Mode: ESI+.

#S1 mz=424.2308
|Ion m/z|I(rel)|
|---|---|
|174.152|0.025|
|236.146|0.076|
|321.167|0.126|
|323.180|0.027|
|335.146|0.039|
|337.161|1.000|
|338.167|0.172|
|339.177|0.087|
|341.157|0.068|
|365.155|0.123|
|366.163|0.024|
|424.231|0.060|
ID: Tentative composition C20H35NNaO7+. This ion alone may not settle the call. Retention 4.3 min.
Peak assignments: 424.231: precursor; 341.157: C15H26NaO7+ loss of C5H9N; 339.177: C16H28NaO6+ loss of C4H7NO; 337.161: C16H26NaO6+ loss of C4H9NO; 321.167: C16H26NaO5+ loss of C4H9NO2

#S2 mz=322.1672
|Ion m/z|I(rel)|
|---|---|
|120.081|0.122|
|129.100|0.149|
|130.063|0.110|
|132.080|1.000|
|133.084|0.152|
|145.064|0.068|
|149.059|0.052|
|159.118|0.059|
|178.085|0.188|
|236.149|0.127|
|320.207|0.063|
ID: Small ions: 132.080 C9H10N+, 120.081 C8H10N+. Retention 4.0 min.

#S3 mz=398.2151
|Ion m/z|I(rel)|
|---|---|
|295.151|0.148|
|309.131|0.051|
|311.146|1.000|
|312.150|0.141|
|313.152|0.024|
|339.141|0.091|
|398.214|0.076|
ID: Tentatively the lipid LDGTS 8:1;O (C18H33NO7, [M+Na]+). This ion alone may not settle the call. Retention 3.9 min.
Peak assignments: 398.214: precursor; 339.141: C15H24NaO7+ loss of C3H9N; 311.146: C14H24NaO6+ loss of C4H9NO; 309.131: C14H22NaO6+ loss of C4H11NO; 295.151: C14H24NaO5+ loss of C4H9NO2

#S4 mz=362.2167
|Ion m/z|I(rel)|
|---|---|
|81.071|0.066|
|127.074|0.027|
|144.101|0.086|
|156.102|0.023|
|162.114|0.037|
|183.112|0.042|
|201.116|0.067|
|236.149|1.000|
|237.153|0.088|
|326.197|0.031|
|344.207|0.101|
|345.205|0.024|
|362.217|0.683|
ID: Neutral losses: H2O to 344.207. Tentative formulas, best first: C17H32NO7+, score 0.88. If right, neutral C17H31NO7, [M+H]+. Retention 3.8 min.

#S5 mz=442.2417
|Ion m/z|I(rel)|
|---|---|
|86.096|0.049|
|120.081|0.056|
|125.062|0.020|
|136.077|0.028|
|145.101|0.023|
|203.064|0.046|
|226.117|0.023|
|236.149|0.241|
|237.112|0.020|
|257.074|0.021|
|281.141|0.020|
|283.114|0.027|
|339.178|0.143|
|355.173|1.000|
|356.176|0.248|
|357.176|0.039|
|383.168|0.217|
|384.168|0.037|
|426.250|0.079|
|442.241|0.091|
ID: Neutral losses: C3H9N to 383.168. Small ions: 120.081 C8H10N+. Retention 4.1 min.

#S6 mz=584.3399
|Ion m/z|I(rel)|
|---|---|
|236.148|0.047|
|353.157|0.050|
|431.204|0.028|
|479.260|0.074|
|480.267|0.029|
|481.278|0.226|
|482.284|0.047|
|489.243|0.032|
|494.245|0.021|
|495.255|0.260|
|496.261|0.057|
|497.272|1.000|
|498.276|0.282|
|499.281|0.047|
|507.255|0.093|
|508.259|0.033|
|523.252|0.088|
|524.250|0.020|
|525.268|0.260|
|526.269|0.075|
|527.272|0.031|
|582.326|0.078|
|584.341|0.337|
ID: Tentative composition C28H51NNaO10+. This ion alone may not settle the call. Retention 4.3 min.
Peak assignments: 584.341: precursor; 525.268: C25H42NaO10+ loss of C3H9N; 495.255: C24H40NaO9+ loss of C4H11NO; 479.260: C24H40NaO8+ loss of C4H11NO2; 353.157: C16H26NaO7+

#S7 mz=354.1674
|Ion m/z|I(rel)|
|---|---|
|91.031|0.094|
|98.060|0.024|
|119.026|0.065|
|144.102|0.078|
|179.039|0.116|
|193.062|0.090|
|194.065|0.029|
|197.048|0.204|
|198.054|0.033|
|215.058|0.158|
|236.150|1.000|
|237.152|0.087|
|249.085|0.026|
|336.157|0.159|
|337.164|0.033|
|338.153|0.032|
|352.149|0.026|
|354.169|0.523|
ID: Neutral losses: H2O to 336.157. Tentative formulas, best first: C14H29NO7P+, score 0.89. If right, neutral C14H28NO7P, [M+H]+. Assuming C14H29NO7P+: fragments: 336.157 C14H27NO6P+, 193.062 C7H14O4P+, 144.102 C7H14NO2+. Retention 4.1 min.

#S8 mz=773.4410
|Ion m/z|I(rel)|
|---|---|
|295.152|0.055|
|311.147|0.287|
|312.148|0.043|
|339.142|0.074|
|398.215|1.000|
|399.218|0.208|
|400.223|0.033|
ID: Tentatively the lipid LDGTS 8:1;O (C18H33NO7, [2M+Na]+). This ion alone may not settle the call. Retention 3.9 min.
Peak assignments: 398.215: C18H33NNaO7+; 339.142: C15H24NaO7+; 311.147: C14H24NaO6+; 295.152: C14H24NaO5+

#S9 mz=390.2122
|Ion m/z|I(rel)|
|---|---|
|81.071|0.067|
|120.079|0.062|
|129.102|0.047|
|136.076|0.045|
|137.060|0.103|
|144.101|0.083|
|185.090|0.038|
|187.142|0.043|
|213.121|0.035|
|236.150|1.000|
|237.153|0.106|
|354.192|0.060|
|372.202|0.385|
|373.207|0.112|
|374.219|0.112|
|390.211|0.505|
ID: Neutral losses: H2O to 372.202. Small ions: 137.060 C8H9O2+. Retention 3.9 min.

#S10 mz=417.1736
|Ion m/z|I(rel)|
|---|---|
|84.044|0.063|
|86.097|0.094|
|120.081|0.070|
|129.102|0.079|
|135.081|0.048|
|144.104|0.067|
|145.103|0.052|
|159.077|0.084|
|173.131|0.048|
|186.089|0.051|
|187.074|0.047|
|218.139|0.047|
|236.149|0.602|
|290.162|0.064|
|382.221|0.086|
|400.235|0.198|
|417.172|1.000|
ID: Small ions: 159.077 C6H11N2O3+, 135.081 C9H11O+, 129.102 C6H13N2O+, 120.081 C8H10N+, 84.044 C4H6NO+. Retention 3.8 min.

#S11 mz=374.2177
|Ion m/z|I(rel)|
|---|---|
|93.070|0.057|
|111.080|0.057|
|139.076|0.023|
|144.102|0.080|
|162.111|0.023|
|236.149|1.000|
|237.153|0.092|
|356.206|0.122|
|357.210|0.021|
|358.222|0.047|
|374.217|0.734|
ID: Tentatively the lipid LDGTS 8:2;O (C18H31NO7, [M+H]+). Retention 4.0 min.
Peak assignments: 374.217: precursor; 356.206: C18H30NO6+ loss of H2O; 144.102: C7H14NO2+; 111.080: C7H11O+; 93.070: C7H9+

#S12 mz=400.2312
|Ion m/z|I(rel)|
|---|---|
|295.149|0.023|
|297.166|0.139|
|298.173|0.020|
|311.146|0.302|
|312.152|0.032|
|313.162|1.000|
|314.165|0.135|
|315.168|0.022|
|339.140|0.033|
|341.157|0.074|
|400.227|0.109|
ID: Tentative formulas, best first: C24H34NO2S+, score 0.11. Retention 4.0 min.

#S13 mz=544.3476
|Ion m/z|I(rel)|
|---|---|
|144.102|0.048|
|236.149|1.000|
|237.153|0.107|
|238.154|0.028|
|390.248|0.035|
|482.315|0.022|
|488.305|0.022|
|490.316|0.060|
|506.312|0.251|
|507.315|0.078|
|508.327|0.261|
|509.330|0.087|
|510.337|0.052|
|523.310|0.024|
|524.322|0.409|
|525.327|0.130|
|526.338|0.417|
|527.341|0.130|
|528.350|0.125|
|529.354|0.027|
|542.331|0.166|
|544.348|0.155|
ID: C28H50NO9+; most likely C28H49NO9 as [M+H]+. No structure assigned. Retention 4.5 min.
Peak assignments: 544.348: precursor; 526.338: C28H48NO8+ loss of H2O; 508.327: C28H46NO7+ loss of 2 H2O; 490.316: C28H44NO6+ loss of 3 H2O; 144.102: C7H14NO2+

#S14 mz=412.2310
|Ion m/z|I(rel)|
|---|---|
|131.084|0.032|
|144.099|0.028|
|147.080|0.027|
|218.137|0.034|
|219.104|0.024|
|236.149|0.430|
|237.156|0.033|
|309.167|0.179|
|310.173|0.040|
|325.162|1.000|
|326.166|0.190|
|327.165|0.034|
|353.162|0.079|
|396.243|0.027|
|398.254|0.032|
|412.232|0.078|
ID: Tentative formulas, best first: C19H35NNaO7+, score 0.21. Retention 4.4 min.

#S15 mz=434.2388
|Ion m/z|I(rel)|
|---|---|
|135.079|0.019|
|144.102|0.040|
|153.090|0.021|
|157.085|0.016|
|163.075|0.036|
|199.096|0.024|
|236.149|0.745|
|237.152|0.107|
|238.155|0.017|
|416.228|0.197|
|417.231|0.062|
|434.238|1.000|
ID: Neutral losses: H2O to 416.228. Small ions: 144.102 C7H14NO2+. Retention 3.8 min.

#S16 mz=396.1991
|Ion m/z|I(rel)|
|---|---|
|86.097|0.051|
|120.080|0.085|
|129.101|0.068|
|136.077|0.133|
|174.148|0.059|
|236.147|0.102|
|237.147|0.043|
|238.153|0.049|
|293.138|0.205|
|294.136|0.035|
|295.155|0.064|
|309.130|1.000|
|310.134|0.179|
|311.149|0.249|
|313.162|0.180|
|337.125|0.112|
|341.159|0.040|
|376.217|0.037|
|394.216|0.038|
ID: C18H31NNaO7+; most likely C18H31NO7 as [M+Na]+. No structure assigned. This ion alone may not settle the call. Retention 4.0 min.
Peak assignments: 337.125: C15H22NaO7+ loss of C3H9N; 313.162: C14H26NaO6+ loss of C4H5NO; 311.149: C16H23O6+ loss of C2H8NNaO; 309.130: C14H22NaO6+ loss of C4H9NO; 293.138: C16H21O5+ loss of C2H10NNaO2; 237.147: C12H22NaO3+ loss of C6H9NO4; 120.080: C8H10N+

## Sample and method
The study covers: Ulva, Gracilaria, Asparagopsis, Halymenia
Instrument: maXis
Study design: Untargeted LC-MS/MS profiling of extracts from different seaweed species collected in Hawaii. The design compares species; there are no interventions.
Preparation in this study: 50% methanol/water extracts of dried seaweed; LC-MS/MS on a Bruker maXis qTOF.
Sample: material: seaweed thallus; extract: 50% methanol/water
Data set: Macroalgae samples from Kona, HI
Accession: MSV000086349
